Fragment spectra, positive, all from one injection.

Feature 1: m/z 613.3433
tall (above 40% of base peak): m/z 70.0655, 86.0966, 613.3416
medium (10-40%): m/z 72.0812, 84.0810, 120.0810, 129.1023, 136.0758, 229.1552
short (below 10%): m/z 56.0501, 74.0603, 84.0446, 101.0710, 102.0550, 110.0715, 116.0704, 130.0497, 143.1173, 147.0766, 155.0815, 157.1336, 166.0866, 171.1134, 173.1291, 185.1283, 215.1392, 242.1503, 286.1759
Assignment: By mass alone: 120.0810 C8H10N+, 102.0550 C4H8NO2+, 101.0710 C4H9N2O+, 86.0966 C5H12N+, 84.0810 C5H10N+, 84.0446 C4H6NO+, 72.0812 C4H10N+, 70.0655 C4H8N+. Often a marker: 120.0810 (phenylalanine immonium), 86.0966 (leucine or isoleucine immonium), 84.0810 (lysine or pipecolate immonium); isomers are possible. Formula: undetermined. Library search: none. tR 152 s.

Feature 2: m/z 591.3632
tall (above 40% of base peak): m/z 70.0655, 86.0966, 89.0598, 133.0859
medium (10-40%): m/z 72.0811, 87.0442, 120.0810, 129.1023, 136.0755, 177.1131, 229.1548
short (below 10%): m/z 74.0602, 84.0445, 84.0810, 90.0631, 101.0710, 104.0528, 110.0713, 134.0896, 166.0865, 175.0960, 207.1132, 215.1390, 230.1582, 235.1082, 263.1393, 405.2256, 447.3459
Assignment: By mass alone: 120.0810 C8H10N+, 89.0598 C4H9O2+, 87.0442 C4H7O2+, 86.0966 C5H12N+, 84.0810 C5H10N+, 84.0445 C4H6NO+, 72.0811 C4H10N+, 70.0655 C4H8N+. Often a marker: 89.0598 (polyethylene glycol unit), 86.0966 (leucine or isoleucine immonium), 70.0655 (proline immonium); isomers are possible. Tentative formulas, best first: C32H51N2O8+ 0.12. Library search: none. tR 152 s.

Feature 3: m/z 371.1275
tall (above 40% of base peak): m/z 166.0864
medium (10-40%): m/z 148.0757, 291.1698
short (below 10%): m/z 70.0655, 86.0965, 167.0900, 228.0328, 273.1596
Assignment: Losses from the precursor: SO3 to 291.1698. Tentative formulas, best first: C16H23N2O6S+ 0.28. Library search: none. tR 153 s.

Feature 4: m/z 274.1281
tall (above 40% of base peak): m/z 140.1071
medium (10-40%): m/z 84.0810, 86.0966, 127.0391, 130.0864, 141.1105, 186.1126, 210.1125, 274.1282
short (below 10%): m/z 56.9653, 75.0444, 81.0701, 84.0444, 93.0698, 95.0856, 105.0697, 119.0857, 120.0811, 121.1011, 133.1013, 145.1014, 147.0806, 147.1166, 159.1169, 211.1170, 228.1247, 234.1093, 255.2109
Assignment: Losses from the precursor: CH2O2 + H2O to 210.1125. Tentative formulas, best first: C12H20NO6+ 0.87. If right, neutral C12H19NO6, [M+H]+. If C12H20NO6+: peaks explained: 210.1125 C11H16NO3+, 186.1126 C9H16NO3+, 147.1166 C11H15+, 147.0806 C10H11O+, 145.1014 C11H13+, 140.1071 C8H14NO+, 133.1013 C10H13+, 130.0864 C6H12NO2+, 127.0391 C6H7O3+, 121.1011 C9H13+, 120.0811 C8H10N+, 119.0857 C9H11+, 105.0697 C8H9+, 95.0856 C7H11+, 93.0698 C7H9+, 86.0966 C5H12N+, 84.0810 C5H10N+, 84.0444 C4H6NO+, 81.0701 C6H9+, 75.0444 C3H7O2+. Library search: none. tR 153 s.

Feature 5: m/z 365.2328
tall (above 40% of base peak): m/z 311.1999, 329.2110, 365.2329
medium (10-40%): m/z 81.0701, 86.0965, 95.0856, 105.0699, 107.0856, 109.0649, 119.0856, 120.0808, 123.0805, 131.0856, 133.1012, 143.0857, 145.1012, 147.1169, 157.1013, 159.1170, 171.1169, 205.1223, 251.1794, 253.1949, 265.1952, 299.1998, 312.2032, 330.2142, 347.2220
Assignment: Losses from the precursor: H2O to 347.2220, 2 H2O to 329.2110, 3 H2O to 311.1999. By mass alone: 171.1169 C13H15+, 159.1170 C12H15+, 157.1013 C12H13+, 147.1169 C11H15+, 145.1012 C11H13+, 143.0857 C11H11+, 133.1012 C10H13+, 131.0856 C10H11+, 120.0808 C8H10N+, 119.0856 C9H11+, 107.0856 C8H11+, 105.0699 C8H9+, 95.0856 C7H11+, 86.0965 C5H12N+, 81.0701 C6H9+. Often a marker: 120.0808 (phenylalanine immonium), 86.0965 (leucine or isoleucine immonium); isomers are possible. Formula: undetermined. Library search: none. tR 154 s.

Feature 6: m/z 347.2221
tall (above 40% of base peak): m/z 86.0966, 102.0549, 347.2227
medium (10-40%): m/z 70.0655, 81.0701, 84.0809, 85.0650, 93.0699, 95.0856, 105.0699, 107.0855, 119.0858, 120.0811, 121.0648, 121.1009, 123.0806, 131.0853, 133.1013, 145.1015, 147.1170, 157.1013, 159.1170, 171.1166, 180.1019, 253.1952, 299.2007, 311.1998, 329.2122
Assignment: Losses from the precursor: H2O to 329.2122, 2 H2O to 311.1998. By mass alone: 171.1166 C13H15+, 159.1170 C12H15+, 157.1013 C12H13+, 147.1170 C11H15+, 145.1015 C11H13+, 133.1013 C10H13+, 131.0853 C10H11+, 121.1009 C9H13+, 120.0811 C8H10N+, 119.0858 C9H11+, 107.0855 C8H11+, 105.0699 C8H9+, 102.0549 C4H8NO2+, 95.0856 C7H11+, 93.0699 C7H9+, 86.0966 C5H12N+, 85.0650 C5H9O+, 84.0809 C5H10N+, 81.0701 C6H9+, 70.0655 C4H8N+. Often a marker: 120.0811 (phenylalanine immonium), 86.0966 (leucine or isoleucine immonium), 84.0809 (lysine or pipecolate immonium); isomers are possible. Formula: undetermined. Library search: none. tR 154 s.

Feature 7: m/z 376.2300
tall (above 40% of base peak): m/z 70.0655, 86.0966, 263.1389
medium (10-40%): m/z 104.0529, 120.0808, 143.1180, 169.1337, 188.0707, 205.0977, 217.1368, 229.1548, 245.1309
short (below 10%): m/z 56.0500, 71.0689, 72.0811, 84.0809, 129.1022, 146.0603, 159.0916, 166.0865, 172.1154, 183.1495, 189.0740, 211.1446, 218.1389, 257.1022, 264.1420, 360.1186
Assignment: By mass alone: 159.0916 C10H11N2+, 120.0808 C8H10N+, 86.0966 C5H12N+, 84.0809 C5H10N+, 72.0811 C4H10N+, 70.0655 C4H8N+. Often a marker: 120.0808 (phenylalanine immonium), 86.0966 (leucine or isoleucine immonium), 70.0655 (proline immonium); isomers are possible. Formula: undetermined. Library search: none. tR 155 s.

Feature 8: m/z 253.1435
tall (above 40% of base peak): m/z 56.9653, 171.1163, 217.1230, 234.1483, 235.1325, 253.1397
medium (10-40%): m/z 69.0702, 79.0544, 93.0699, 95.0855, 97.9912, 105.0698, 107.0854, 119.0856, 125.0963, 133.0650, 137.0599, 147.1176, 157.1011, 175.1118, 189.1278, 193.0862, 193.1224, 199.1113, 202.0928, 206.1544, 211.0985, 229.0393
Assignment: Losses from the precursor: H2O to 235.1325, 2 H2O to 217.1230, C2H4O2 to 193.1224, CH2O2 + H2O to 189.1278. By mass alone: 147.1176 C11H15+, 119.0856 C9H11+, 107.0854 C8H11+, 105.0698 C8H9+, 95.0855 C7H11+, 93.0699 C7H9+, 79.0544 C6H7+, 69.0702 C5H9+. Formula: undetermined. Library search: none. tR 155 s.

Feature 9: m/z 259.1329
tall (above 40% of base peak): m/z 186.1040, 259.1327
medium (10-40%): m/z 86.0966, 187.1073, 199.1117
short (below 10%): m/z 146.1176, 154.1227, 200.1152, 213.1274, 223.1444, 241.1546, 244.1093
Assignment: Losses from the precursor: C2H4O2 to 199.1117. By mass alone: 86.0966 C5H12N+. Often a marker: 86.0966 (leucine or isoleucine immonium); isomers are possible. Formula: undetermined. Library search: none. tR 155 s.

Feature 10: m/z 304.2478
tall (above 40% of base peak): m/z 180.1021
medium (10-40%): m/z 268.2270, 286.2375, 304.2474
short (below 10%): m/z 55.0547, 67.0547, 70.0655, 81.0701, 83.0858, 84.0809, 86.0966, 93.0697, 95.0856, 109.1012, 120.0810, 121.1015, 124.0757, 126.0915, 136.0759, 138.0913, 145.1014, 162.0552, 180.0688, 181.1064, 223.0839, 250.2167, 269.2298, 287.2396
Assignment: Best ion formula, uncertain: C16H34NO4+. Some main peaks are unassigned, so the spectrum may be mixed. tR 155 s.

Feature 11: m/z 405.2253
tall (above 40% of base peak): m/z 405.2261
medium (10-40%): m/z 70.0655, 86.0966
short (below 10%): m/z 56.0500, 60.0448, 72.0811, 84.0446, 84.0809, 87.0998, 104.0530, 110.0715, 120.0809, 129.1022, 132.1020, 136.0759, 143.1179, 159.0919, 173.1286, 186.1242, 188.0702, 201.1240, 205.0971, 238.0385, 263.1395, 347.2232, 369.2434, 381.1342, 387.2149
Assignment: Losses from the precursor: H2O to 387.2149. By mass alone: 159.0919 C10H11N2+, 120.0809 C8H10N+, 86.0966 C5H12N+, 84.0809 C5H10N+, 72.0811 C4H10N+, 70.0655 C4H8N+, 60.0448 C2H6NO+, 56.0500 C3H6N+. Often a marker: 120.0809 (phenylalanine immonium), 86.0966 (leucine or isoleucine immonium), 84.0809 (lysine or pipecolate immonium); isomers are possible. Tentative formulas, best first: C19H29N6O4+ 0.24; C18H33N2O8+ 0.11. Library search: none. tR 156 s.

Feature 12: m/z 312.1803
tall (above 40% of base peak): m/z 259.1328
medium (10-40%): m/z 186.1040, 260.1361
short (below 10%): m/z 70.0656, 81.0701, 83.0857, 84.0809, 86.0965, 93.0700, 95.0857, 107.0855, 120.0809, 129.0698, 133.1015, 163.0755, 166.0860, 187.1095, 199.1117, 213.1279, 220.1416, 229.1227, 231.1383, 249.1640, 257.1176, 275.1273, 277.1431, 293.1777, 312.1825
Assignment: Best ion formula, uncertain: C16H26NO5+. A better scan would help confirm this. tR 156 s.
Assigned peaks: 81.0701 C6H9+; 93.0700 C7H9+; 129.0698 C10H9+; 163.0755 C10H11O2+; 186.1040 C13H14O+•; 199.1117 C14H15O+; 229.1227 C15H17O2+ loss of CH9NO3; 231.1383 C15H19O2+ loss of CH7NO3; 259.1328 C16H19O3+ loss of 2 H2O + NH3; 277.1431 C16H21O4+ loss of H2O + NH3; 312.1825 precursor

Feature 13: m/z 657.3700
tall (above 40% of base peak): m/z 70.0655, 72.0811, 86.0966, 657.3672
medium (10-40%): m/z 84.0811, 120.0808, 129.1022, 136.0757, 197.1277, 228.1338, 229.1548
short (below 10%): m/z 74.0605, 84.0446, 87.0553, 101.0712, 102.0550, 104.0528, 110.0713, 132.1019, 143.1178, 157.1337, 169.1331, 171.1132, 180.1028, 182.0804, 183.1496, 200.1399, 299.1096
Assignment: By mass alone: 120.0808 C8H10N+, 102.0550 C4H8NO2+, 101.0712 C4H9N2O+, 87.0553 C3H7N2O+, 86.0966 C5H12N+, 84.0811 C5H10N+, 84.0446 C4H6NO+, 74.0605 C3H8NO+, 72.0811 C4H10N+, 70.0655 C4H8N+. Often a marker: 120.0808 (phenylalanine immonium), 86.0966 (leucine or isoleucine immonium), 84.0811 (lysine or pipecolate immonium); isomers are possible. Formula: undetermined. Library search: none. tR 156 s.

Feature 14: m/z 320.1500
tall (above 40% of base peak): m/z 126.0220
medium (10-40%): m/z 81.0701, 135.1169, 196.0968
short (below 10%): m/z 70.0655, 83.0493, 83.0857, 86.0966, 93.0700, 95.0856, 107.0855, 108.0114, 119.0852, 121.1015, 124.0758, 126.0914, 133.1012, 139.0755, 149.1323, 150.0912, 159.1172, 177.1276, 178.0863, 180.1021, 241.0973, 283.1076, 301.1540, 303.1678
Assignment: By mass alone: 135.1169 C10H15+, 107.0855 C8H11+, 93.0700 C7H9+, 81.0701 C6H9+. Formula: undetermined. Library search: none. tR 157 s.

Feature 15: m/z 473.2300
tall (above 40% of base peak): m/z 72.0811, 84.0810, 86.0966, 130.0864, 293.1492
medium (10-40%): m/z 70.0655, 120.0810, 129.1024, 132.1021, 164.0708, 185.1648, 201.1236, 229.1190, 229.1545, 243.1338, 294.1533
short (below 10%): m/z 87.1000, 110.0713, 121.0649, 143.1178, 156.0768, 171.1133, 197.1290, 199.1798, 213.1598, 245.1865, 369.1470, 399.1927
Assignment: By mass alone: 120.0810 C8H10N+, 86.0966 C5H12N+, 84.0810 C5H10N+, 72.0811 C4H10N+, 70.0655 C4H8N+. Often a marker: 86.0966 (leucine or isoleucine immonium), 84.0810 (lysine or pipecolate immonium), 70.0655 (proline immonium); isomers are possible. Tentative formulas, best first: C25H33N2O7+ 0.08. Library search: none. tR 157 s.

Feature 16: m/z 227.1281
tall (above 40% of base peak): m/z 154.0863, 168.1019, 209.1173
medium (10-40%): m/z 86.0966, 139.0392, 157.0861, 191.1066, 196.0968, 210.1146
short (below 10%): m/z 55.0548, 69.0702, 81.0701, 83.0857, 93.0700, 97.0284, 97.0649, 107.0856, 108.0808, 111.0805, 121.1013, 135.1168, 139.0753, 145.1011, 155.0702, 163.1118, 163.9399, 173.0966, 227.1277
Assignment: Losses from the precursor: H2O to 209.1173, 2 H2O to 191.1066. By mass alone: 121.1013 C9H13+, 86.0966 C5H12N+, 83.0857 C6H11+. Formula: undetermined. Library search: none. tR 157 s.

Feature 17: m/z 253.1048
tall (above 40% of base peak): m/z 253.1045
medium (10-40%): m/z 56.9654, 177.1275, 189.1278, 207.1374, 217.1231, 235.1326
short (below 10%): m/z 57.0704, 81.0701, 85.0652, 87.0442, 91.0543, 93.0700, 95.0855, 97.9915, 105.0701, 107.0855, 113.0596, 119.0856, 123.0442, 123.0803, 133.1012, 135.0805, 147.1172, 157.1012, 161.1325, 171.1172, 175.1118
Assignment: Ion C11H18NaO5+, likely [M+Na]+ of C11H18O5; structure open. tR 157 s.

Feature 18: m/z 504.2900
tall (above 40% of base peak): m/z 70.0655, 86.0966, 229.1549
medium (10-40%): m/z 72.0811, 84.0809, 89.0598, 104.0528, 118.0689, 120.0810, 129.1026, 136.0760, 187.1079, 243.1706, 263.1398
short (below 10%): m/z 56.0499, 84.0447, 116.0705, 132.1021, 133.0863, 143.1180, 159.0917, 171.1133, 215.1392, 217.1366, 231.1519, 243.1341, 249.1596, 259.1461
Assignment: By mass alone: 159.0917 C10H11N2+, 136.0760 C8H10NO+, 133.0863 C6H13O3+, 129.1026 C6H13N2O+, 120.0810 C8H10N+, 116.0705 C5H10NO2+, 89.0598 C4H9O2+, 86.0966 C5H12N+, 84.0809 C5H10N+, 84.0447 C4H6NO+, 72.0811 C4H10N+, 70.0655 C4H8N+, 56.0499 C3H6N+. Often a marker: 136.0760 (tyrosine immonium), 120.0810 (phenylalanine immonium), 89.0598 (polyethylene glycol unit); isomers are possible. Formula: undetermined. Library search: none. tR 157 s.

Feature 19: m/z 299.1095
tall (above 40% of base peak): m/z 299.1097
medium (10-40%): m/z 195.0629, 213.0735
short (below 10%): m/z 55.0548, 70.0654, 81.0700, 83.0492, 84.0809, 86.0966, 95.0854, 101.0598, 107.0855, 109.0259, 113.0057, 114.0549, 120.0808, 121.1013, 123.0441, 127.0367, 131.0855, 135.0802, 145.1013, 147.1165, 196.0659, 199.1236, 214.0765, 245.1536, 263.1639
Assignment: By mass alone: 86.0966 C5H12N+, 55.0548 C4H7+. Formula: undetermined. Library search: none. tR 158 s.

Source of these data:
Species: Rattus norvegicus
Instrument: Q Exactive
This injection: material: feces
Project: ONR RatStudy
